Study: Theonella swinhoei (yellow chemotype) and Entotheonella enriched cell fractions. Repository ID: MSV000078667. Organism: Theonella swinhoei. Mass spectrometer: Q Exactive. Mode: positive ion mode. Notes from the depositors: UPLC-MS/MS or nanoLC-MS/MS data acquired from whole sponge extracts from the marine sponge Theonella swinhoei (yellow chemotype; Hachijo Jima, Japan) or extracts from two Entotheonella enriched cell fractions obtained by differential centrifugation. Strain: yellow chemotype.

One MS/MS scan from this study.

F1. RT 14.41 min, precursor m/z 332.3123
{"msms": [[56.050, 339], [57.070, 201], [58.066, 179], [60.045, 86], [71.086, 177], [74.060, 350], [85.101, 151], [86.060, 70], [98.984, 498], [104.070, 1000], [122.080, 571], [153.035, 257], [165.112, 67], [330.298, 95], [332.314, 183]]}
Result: Main product ions: 122.080 C4H12NO3+, 104.070 C4H10NO2+, 74.060 C3H8NO+, 56.050 C3H6N+. Best ion formula, uncertain: C19H42NO3+.
